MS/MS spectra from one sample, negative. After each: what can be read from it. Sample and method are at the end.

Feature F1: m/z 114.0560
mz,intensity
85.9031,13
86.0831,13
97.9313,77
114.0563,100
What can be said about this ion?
Tentative composition C5H8NO2-. Some main peaks are unassigned, so the spectrum may be mixed. Retention time: 6.7 min. Energy setting: 40.

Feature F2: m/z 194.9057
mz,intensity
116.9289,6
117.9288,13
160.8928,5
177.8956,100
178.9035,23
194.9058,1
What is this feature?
Likely inorganic or metal-containing ion. Confidence 0.80. Retention time: 6.7 min. Energy setting: 40.

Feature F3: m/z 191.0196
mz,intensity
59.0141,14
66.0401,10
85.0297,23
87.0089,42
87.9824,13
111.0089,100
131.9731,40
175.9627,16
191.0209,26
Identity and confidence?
[M-H]- of C6H8O7; a weak lead is Citric acid, O=C(O)CC(O)(CC(=O)O)C(=O)O or something close to it. Likely class: Carboxylic acids and derivatives. Confidence 0.69. The spectrum may be mixed. Retention time: 6.7 min. Energy setting: 30.
Possible structures for C6H8O7 [M-H]- (probability): Citric acid, O=C(O)CC(O)(CC(=O)O)C(=O)O, p=0.42; none of these, p=0.58
Peak formulas, by exact mass: 59.0141 C2H3O2-; 85.0297 C4H5O2-; 87.0089 C3H3O3-; 111.0089 C5H3O3- (CH4O4 lost); 191.0209 C6H7O7- precursor

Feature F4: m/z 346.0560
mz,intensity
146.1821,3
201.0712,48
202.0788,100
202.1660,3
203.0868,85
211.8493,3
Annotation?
Tentative composition C10H13N5O7P-. Some main peaks are unassigned, so the spectrum may be mixed. Retention time: 6.7 min. Energy setting: 50.

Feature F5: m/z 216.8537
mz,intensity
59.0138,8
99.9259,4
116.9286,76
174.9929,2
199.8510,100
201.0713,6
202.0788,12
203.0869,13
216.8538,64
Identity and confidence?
Likely inorganic or metal-containing ion. A better scan would help confirm this. Confidence 0.78. Retention time: 6.7 min. Energy setting: 40.

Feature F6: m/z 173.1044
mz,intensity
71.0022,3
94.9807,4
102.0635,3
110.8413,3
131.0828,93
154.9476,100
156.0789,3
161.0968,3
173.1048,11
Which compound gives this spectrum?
Likely Arginine, NC(N)=NCCCC(N)C(=O)O (C6H14N4O2, [M-H]-). Retention time: 6.7 min. Energy setting: 40.

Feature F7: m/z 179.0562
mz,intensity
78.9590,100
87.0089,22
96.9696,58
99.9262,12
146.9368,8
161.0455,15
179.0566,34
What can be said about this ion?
Tentative composition C6H11O6-. Some main peaks are unassigned, so the spectrum may be mixed. The spectrum may be mixed. Retention time: 6.8 min. Energy setting: 30.

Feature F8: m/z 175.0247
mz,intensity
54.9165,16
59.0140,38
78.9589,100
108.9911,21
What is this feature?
C6H7O6-; most likely C6H8O6 as [M-H]-. No structure assigned. Some main peaks are unassigned, so the spectrum may be mixed. The spectrum may be mixed. Retention time: 6.8 min. Energy setting: 30.

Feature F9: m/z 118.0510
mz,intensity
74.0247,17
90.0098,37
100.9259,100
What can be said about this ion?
Composition C4H8NO3-; not identified further. The spectrum may be mixed. Retention time: 6.8 min. Energy setting: 25.

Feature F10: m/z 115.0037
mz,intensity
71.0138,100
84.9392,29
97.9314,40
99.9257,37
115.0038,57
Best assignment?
C4H3O4-; most likely C4H4O4 as [M-H]-. No structure assigned. The spectrum may be mixed. Retention time: 6.8 min. Energy setting: 10.

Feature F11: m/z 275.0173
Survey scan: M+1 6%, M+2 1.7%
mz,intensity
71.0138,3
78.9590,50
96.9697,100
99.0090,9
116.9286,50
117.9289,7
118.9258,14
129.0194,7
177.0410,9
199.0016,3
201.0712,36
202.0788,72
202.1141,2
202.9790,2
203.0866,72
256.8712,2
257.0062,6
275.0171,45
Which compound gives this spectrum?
Likely 6-phosphogluconic acid, O=C(O)C(O)C(O)C(O)C(O)COP(=O)(O)O (C6H13O10P, [M-H]-). Some main peaks are unassigned, so the spectrum may be mixed. Retention time: 6.8 min. Energy setting: 30.

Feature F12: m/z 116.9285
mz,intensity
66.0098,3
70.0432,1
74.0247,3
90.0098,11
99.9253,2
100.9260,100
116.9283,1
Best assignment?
Likely inorganic or metal-containing ion. A better scan would help confirm this. Confidence 0.78. Retention time: 6.8 min. Energy setting: 40.

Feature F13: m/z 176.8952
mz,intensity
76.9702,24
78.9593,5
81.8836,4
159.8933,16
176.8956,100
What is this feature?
Likely inorganic or metal-containing ion. Confidence 0.80. Retention time: 6.8 min. Energy setting: 40.

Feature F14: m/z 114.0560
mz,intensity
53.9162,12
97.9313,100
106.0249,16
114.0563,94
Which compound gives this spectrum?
Tentative composition C5H8NO2-. Some main peaks are unassigned, so the spectrum may be mixed. Retention time: 6.8 min. Energy setting: 40.

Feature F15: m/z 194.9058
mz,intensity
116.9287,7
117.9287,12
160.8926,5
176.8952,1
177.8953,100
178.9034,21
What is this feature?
Likely inorganic or metal-containing ion. Confidence 0.80. Retention time: 6.8 min. Energy setting: 40.

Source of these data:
MS platform: Thermo Orbitrap Exploris 120
Run type: pooled QC
Run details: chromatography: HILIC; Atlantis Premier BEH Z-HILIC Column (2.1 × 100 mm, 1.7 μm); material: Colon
Study: Metabolic Flux Analysis of Glycolysis and the Pentose Phosphate Pathway Using U-¹³C-Glucose Stable Isotope Tracing in WT type and TIGAR-knockout HIEC-6 cells
Accession: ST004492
